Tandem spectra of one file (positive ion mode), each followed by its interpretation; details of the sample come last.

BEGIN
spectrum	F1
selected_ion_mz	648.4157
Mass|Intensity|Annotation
80.0542|9|
87.0460|18|
89.0597|35|C4H9O2+
124.0814|13|
133.0854|34|
177.1125|31|
178.1127|6|
199.1322|100|C11H19O3+
200.1343|13|
210.1169|9|
221.1351|16|
239.1461|9|
243.1519|15|
254.1639|8|
285.8542|7|
302.1700|6|
595.3699|22|C29H55O12+ (2 H2O + NH3 lost)
596.3705|15|
613.3469|6|
635.3613|11|
646.8745|6|
648.4160|62|C29H62NO14+ (precursor)
END
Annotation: Ion formula probably C29H62NO14+. Confidence 0.54. Eluted at 250 s.

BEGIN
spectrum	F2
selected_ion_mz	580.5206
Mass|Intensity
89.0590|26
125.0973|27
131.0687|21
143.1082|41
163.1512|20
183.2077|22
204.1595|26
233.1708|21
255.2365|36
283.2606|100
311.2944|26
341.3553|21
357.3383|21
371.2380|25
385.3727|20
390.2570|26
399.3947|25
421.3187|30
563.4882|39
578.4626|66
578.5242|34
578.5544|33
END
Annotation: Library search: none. Formula: undetermined. Fragments with one fitting formula: 89.0590 C4H9O2+. Commonly read as 89.0590 (polyethylene glycol unit), though other structures fit. Eluted at 536 s.

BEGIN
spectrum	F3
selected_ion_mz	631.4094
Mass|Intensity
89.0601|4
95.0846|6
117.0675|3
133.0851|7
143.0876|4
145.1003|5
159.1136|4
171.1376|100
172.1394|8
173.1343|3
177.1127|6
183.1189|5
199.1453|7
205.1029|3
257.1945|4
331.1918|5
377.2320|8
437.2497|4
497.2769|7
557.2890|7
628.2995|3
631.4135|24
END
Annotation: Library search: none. Formula: undetermined. Fragments with one fitting formula: 145.1003 C11H13+, 95.0846 C7H11+. Eluted at 324 s.

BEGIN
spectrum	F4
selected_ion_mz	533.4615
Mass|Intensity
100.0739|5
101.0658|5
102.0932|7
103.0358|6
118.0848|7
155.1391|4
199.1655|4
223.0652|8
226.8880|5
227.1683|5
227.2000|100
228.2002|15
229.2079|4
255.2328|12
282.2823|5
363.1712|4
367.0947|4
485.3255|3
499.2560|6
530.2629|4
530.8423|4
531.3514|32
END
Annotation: Ion formula probably C30H62NO6+. The selected precursor is its M+1 isotope peak. Confidence 0.54. Eluted at 559 s.

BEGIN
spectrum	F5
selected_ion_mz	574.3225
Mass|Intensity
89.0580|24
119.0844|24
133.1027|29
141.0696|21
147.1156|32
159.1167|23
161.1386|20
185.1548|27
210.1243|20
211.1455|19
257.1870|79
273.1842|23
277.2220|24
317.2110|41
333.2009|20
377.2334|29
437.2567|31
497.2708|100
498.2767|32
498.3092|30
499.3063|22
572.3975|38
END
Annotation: Ion formula probably C28H48NO11+. This ion alone may not settle the call. Eluted at 323 s.

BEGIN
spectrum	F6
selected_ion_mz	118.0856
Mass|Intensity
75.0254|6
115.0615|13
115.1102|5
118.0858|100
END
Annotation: Ion formula probably C5H12NO2+. A better scan would help confirm this. Eluted at 154 s.

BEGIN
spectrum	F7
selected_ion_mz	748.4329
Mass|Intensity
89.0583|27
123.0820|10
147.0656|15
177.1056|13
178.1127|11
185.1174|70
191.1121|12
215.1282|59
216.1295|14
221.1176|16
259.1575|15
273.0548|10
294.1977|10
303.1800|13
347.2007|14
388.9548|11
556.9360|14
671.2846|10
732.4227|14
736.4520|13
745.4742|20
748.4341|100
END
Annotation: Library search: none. Formula: undetermined. Eluted at 241 s.

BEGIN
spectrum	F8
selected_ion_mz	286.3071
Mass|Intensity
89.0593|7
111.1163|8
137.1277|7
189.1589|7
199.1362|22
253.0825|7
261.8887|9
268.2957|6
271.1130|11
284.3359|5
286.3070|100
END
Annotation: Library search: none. Formula: undetermined. Losses from the precursor: H2O to 268.2957. Eluted at 427 s.

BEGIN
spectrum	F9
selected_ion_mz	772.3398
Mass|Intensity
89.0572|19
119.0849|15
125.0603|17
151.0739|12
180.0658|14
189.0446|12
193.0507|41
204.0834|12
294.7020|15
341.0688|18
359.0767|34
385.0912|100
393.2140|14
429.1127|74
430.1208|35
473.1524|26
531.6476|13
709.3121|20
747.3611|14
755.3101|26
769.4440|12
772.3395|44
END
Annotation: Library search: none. Formula: undetermined. Losses from the precursor: NH3 to 755.3101. Fragments with one fitting formula: 125.0603 C7H9O2+, 119.0849 C9H11+. Eluted at 267 s.

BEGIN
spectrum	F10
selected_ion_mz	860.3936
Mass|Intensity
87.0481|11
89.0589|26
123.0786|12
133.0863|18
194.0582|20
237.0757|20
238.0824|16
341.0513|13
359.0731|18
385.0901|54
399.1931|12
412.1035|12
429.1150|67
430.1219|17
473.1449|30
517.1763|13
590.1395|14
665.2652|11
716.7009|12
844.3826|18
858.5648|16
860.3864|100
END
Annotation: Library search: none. Formula: undetermined. Fragments with one fitting formula: 89.0589 C4H9O2+. Commonly read as 89.0589 (polyethylene glycol unit), though other structures fit. Eluted at 269 s.

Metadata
Organism or sample type: Homo sapiens
Mass spectrometer: maXis impact HD
Method: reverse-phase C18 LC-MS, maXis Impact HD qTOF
Material: stool (fecal swab)
Extract: 90% ethanol-water
Data set: American Gut Phase 1 - Metabolomics
